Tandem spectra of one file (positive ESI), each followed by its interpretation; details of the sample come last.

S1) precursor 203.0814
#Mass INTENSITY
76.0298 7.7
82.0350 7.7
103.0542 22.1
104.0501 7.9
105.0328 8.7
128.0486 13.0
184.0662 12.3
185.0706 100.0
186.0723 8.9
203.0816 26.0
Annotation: [M+H]+ of C11H10N2O2, probably Vasicinone, O=c1c2ccccc2nc2n1CCC2O. A better scan would help confirm this. Retention time: 758 s.
Chance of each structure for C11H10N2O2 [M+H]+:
Vasicinone, O=c1c2ccccc2nc2n1CCC2O: 0.83
other: 0.17
Assigned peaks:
103.0542 C8H7+
104.0501 C7H6N+ (loss of C4H5NO2)
105.0328 C7H5O+ (loss of C4H6N2O)
185.0706 C11H9N2O+ (loss of H2O)
203.0816 precursor

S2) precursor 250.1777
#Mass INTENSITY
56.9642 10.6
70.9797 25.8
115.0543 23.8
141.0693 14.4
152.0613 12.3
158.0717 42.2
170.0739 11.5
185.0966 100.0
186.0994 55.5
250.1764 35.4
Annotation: Composition C13H25NNaO2+; not identified further. This ion alone may not settle the call. Much of the strong signal is not assigned to this ion. Retention time: 758 s.

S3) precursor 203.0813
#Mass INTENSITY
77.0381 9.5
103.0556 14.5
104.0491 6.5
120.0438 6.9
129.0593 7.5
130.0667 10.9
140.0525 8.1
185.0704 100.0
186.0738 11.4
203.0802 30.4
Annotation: [M+H]+ of C11H10N2O2, probably Vasicinone, O=c1c2ccccc2nc2n1CCC2O. A better scan would help confirm this. Retention time: 758 s.
Chance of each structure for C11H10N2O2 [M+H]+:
Vasicinone, O=c1c2ccccc2nc2n1CCC2O: 0.83
other: 0.17
Assigned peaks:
77.0381 C6H5+ phenyl
104.0491 C7H6N+ (loss of C4H5NO2)
120.0438 C7H6NO+ (loss of C4H5NO)
185.0704 C11H9N2O+ (loss of H2O)
203.0802 precursor

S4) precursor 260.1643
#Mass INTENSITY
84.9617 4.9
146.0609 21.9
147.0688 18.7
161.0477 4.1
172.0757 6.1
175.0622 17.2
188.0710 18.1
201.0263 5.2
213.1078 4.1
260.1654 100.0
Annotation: [M+H]+ of C16H21NO2, probably 2-heptyl-3-hydroxy-4(1H)-Quinolone, CCCCCCCc1nc2ccccc2c(O)c1O. Class: Quinolines and derivatives. Retention time: 759 s.
Chance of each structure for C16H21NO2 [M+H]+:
2-heptyl-3-hydroxy-4(1H)-Quinolone, CCCCCCCc1nc2ccccc2c(O)c1O: 0.72
other: 0.28
Assigned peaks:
146.0609 C9H8NO+
147.0688 C9H9NO+•
161.0477 C9H7NO2+•
172.0757 C11H10NO+ (loss of C5H12O)
175.0622 C10H9NO2+•
188.0710 C11H10NO2+ (piece *CCc1nc2ccccc2c(O)c1O)
260.1654 precursor

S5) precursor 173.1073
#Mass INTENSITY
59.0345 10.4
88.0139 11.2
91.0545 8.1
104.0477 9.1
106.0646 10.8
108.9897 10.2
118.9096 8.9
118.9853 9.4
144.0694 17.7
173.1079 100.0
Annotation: Best ion formula, uncertain: C11H13N2+. Retention time: 759 s.

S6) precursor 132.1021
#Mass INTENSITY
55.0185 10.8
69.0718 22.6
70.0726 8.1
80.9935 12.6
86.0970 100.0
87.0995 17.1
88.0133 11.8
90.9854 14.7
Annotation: Ion C6H14NO2+, likely [M+H]+ of C6H13NO2; structure open. A better scan would help confirm this. Retention time: 760 s.
Chance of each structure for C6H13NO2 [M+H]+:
Leucine, CC(C)CC(N)C(=O)O: 0.14
Isoleucine, CCC(C)C(N)C(=O)O: 0.07
4-amino-2-hydroxy-2-methylpentan-3-one, CC(N)C(=O)C(C)(C)O: 0.04
other: 0.75
Assigned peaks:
55.0185 C3H3O+ (loss of C3H11NO)
86.0970 C5H12N+ (loss of CH2O2)

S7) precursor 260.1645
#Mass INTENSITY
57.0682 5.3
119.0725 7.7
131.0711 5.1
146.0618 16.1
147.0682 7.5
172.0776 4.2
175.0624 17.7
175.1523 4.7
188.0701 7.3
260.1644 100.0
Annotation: [M+H]+ of C16H21NO2, probably 2-heptyl-3-hydroxy-4(1H)-Quinolone, CCCCCCCc1nc2ccccc2c(O)c1O. Retention time: 760 s.

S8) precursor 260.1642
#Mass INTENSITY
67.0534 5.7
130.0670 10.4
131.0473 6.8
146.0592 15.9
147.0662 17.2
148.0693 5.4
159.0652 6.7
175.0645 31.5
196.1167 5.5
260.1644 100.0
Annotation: Composition C16H22NO2+; not identified further. A better scan would help confirm this. Retention time: 761 s.

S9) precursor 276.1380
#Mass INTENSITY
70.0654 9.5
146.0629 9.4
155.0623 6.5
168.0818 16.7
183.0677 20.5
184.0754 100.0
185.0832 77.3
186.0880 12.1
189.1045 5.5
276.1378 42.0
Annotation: Candidate ion formulas, none certain: C19H18NO+ (43% of fragment height). If right, neutral C19H17NO, [M+H]+. Under C19H18NO+: fragments: 184.0754 C12H10NO+, 168.0818 C12H10N+, 70.0654 C4H8N+. Retention time: 761 s.

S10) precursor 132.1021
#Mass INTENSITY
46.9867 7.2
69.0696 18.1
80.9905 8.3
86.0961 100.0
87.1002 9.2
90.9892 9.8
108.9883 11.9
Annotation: Ion C6H14NO2+, likely [M+H]+ of C6H13NO2; structure open. A better scan would help confirm this. Retention time: 762 s.
Chance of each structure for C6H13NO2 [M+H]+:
Leucine, CC(C)CC(N)C(=O)O: 0.14
Isoleucine, CCC(C)C(N)C(=O)O: 0.07
4-amino-2-hydroxy-2-methylpentan-3-one, CC(N)C(=O)C(C)(C)O: 0.04
other: 0.75
Assigned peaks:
69.0696 C5H9+ (loss of CH5NO2)
86.0961 C5H12N+ (loss of CH2O2)

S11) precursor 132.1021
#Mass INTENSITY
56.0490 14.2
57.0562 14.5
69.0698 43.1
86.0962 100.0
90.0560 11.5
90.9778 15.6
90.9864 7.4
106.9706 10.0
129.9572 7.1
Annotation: Tentatively Isoleucine, CCC(C)C(N)C(=O)O or a related isomer (C6H13NO2, [M+H]+). Retention time: 762 s.
Chance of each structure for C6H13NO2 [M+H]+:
Isoleucine, CCC(C)C(N)C(=O)O: 0.54
other: 0.46
Assigned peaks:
56.0490 C3H6N+ (loss of C3H8O2)
69.0698 C5H9+ (loss of CH5NO2)
86.0962 C5H12N+ (loss of CH2O2)
90.0560 C3H8NO2+ (loss of C3H6)

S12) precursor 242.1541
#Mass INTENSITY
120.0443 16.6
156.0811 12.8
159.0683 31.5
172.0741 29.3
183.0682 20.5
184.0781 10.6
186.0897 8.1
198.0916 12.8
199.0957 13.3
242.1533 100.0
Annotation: Composition C16H20NO+; not identified further. A better scan would help confirm this. Retention time: 764 s.

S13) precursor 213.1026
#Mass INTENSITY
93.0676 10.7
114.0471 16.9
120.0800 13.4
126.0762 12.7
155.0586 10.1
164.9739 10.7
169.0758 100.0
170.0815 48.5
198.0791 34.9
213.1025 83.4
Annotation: [M+H]+ of C13H12N2O, probably Harmine, COc1ccc2c(c1)[nH]c1c(C)nccc12. Class: Harmala alkaloids. A better scan would help confirm this. Retention time: 764 s.
Chance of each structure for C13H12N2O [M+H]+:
Harmine, COc1ccc2c(c1)[nH]c1c(C)nccc12: 0.82
other: 0.18
Assigned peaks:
114.0471 C9H6+•
120.0800 C8H10N+ (loss of C5H3NO)
169.0758 C11H9N2+ (loss of C2H4O)
198.0791 C12H10N2O+•
213.1025 precursor

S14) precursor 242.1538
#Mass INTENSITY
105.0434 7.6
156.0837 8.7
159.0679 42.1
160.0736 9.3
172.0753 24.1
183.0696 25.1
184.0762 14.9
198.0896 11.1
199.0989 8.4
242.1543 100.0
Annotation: Not annotated. Retention time: 764 s.

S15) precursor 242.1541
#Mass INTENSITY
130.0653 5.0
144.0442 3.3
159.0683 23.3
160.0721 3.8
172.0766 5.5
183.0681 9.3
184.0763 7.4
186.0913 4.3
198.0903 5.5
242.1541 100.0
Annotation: Precursor loses C4H8 to 186.0913. Candidate ion formulas, none certain: C16H20NO+ (70% of fragment height). If right, neutral C16H19NO, [M+H]+. Under C16H20NO+: main product ions: 186.0913 C12H12NO+, 184.0763 C12H10NO+, 172.0766 C11H10NO+, 144.0442 C9H6NO+, 130.0653 C9H8N+. Retention time: 765 s.

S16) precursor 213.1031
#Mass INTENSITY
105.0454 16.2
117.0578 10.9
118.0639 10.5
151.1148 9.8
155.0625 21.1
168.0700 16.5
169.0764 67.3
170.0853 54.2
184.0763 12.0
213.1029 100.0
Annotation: Composition C13H13N2O+; not identified further. A better scan would help confirm this. Retention time: 765 s.

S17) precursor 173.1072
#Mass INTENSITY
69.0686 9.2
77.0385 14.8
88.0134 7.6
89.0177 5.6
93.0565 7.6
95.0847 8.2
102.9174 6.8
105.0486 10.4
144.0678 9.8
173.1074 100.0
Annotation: Best ion formula, uncertain: C11H13N2+. Retention time: 765 s.

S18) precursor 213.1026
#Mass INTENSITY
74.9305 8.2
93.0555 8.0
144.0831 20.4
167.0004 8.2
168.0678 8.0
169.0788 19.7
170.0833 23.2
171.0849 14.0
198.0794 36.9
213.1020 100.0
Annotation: Composition C13H13N2O+; not identified further. A better scan would help confirm this. Retention time: 766 s.

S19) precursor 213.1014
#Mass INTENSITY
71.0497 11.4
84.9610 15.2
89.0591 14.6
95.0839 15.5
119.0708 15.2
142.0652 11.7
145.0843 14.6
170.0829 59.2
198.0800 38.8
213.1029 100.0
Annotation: Composition C13H13N2O+; not identified further. A better scan would help confirm this. Retention time: 767 s.

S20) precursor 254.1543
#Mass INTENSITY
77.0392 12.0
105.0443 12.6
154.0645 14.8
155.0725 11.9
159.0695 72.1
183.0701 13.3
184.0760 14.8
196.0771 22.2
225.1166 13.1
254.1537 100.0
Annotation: Best ion formula, uncertain: C17H20NO+. Retention time: 767 s.

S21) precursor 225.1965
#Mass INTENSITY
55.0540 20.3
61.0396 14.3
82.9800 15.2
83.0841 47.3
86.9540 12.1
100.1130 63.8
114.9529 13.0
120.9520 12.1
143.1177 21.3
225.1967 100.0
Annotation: [M+H]+ of C13H24N2O, probably Dicyclohexylurea, O=C(NC1CCCCC1)NC1CCCCC1. Retention time: 767 s.

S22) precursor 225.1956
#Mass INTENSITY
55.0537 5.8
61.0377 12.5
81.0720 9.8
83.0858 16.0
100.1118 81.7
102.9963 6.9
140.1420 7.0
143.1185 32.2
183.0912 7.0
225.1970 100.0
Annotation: [M+H]+ of C13H24N2O, probably Dicyclohexylurea, O=C(NC1CCCCC1)NC1CCCCC1. A better scan would help confirm this. Retention time: 768 s.
Chance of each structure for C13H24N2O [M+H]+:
Dicyclohexylurea, O=C(NC1CCCCC1)NC1CCCCC1: 0.78
1-cyclohexyl-3-(cyclopentylmethyl)urea, O=C(NCC1CCCC1)NC1CCCCC1: 0.04
other: 0.18
Assigned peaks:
55.0537 C4H7+
83.0858 C6H11+ (piece *C1CCCCC1)
100.1118 C6H14N+ (piece *NC1CCCCC1)
143.1185 C7H15N2O+ (piece *NC(=O)NC1CCCCC1)
225.1970 precursor

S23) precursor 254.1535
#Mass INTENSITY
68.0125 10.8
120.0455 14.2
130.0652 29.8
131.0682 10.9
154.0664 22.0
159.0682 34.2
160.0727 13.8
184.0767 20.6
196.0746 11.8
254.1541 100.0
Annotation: Small ions: 130.0652 C9H8N+. Often a marker: 130.0652 (indole methylene); isomers are possible. Retention time: 768 s.

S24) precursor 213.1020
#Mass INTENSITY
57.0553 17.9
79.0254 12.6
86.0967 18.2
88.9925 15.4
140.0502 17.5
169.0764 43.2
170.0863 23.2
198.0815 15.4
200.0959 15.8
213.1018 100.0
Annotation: Ion C13H13N2O+, likely [M+H]+ of C13H12N2O; structure open. Retention time: 768 s.

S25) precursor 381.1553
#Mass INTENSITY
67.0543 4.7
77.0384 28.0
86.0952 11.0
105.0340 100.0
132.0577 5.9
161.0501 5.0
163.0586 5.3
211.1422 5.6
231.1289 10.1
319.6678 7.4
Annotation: Best ion formula, uncertain: C20H21N4O4+. Retention time: 768 s.
Chance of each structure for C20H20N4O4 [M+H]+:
CCC(C)C(C(=O)O)N(C(=O)c1ccccc1)C(=O)c1cccc(N=[N+]=[N-])c1 (in silico): 0.12
other: 0.88
Assigned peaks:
67.0543 C5H7+
77.0384 C6H5+
105.0340 C7H5O+

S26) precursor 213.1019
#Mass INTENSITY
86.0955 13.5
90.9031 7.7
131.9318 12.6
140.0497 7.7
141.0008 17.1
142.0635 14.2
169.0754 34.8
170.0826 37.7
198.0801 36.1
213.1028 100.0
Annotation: Composition C13H13N2O+; not identified further. A better scan would help confirm this. Retention time: 769 s.

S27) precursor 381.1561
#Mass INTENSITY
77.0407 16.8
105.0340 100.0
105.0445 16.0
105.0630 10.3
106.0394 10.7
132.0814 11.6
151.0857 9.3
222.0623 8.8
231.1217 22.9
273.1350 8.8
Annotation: Small ions: 132.0814 C9H10N+, 105.0445 C6H5N2+. Retention time: 769 s.

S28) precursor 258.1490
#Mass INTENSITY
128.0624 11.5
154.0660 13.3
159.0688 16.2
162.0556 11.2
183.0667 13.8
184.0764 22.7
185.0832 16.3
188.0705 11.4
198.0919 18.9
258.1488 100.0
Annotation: Candidate ion formulas, none certain: C16H20NO2+ (57% of fragment height). If right, neutral C16H19NO2, [M+H]+. Under C16H20NO2+: fragment formulas: 198.0919 C13H12NO+, 188.0705 C11H10NO2+, 184.0764 C12H10NO+, 162.0556 C9H8NO2+, 154.0660 C11H8N+. Retention time: 770 s.

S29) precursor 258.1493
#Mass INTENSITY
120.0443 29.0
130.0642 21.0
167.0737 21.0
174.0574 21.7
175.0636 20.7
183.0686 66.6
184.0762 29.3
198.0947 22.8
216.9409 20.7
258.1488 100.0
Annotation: Candidate ion formulas, none certain: C16H20NO2+ (36% of fragment height). Retention time: 771 s.

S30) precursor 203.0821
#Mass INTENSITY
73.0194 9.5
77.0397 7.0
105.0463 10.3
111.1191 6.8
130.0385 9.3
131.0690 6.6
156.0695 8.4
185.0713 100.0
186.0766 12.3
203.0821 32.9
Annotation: [M+H]+ of C11H10N2O2, probably Vasicinone, O=c1c2ccccc2nc2n1CCC2O. A better scan would help confirm this. Retention time: 771 s.
Chance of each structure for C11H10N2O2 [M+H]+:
Vasicinone, O=c1c2ccccc2nc2n1CCC2O: 0.83
other: 0.17
Assigned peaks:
185.0713 C11H9N2O+ (loss of H2O)
203.0821 precursor

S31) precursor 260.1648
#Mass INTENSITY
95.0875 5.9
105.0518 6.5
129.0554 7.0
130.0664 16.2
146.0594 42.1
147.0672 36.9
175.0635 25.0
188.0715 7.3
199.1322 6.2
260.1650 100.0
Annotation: Tentatively 2-heptyl-3-hydroxy-4(1H)-Quinolone, CCCCCCCc1nc2ccccc2c(O)c1O (C16H21NO2, [M+H]+). A better scan would help confirm this. Retention time: 771 s.
Chance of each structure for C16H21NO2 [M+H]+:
2-heptyl-3-hydroxy-4(1H)-Quinolone, CCCCCCCc1nc2ccccc2c(O)c1O: 0.53
other: 0.47
Assigned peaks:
146.0594 C9H8NO+
147.0672 C9H9NO+•
175.0635 C10H9NO2+•
188.0715 C11H10NO2+ (loss of C5H12)
260.1650 precursor

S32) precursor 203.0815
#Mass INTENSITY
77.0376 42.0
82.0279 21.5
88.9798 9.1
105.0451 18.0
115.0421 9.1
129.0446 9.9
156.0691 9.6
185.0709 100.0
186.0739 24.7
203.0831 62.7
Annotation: [M+H]+ of C11H10N2O2, probably Vasicinone, O=c1c2ccccc2nc2n1CCC2O. A better scan would help confirm this. Retention time: 772 s.
Chance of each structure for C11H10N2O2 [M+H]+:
Vasicinone, O=c1c2ccccc2nc2n1CCC2O: 0.83
other: 0.17
Assigned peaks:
82.0279 C4H4NO+
105.0451 C6H5N2+ (loss of C5H6O2)
129.0446 C8H5N2+ (loss of C3H6O2)
185.0709 C11H9N2O+ (loss of H2O)
203.0831 precursor

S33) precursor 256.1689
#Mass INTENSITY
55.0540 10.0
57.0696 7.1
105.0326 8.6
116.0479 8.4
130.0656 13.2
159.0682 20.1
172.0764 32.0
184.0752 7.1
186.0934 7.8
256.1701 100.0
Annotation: Best ion formula, uncertain: C17H22NO+. Retention time: 772 s.

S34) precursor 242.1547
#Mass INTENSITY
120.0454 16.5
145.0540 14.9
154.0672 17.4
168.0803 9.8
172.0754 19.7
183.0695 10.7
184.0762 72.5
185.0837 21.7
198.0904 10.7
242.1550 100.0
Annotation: Candidate ion formulas, none certain: C16H20NO+ (40% of fragment height). If right, neutral C16H19NO, [M+H]+. Under C16H20NO+: fragments: 184.0762 C12H10NO+, 172.0754 C11H10NO+, 168.0803 C12H10N+, 120.0454 C7H6NO+. Retention time: 773 s.

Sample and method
Source: Pseudomonas aeruginosa
MS platform: timsTOF Pro
Run details: medium: LB medium; strain: isolate MHH17704; extract: methanol; method: reversed-phase C18 LC-MS, ESI positive, timsTOF Pro; material: bacterial cell pellet; time: grown to OD600 about 2
Dataset: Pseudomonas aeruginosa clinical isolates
Tags: Pseudomonas aeruginosa
MassIVE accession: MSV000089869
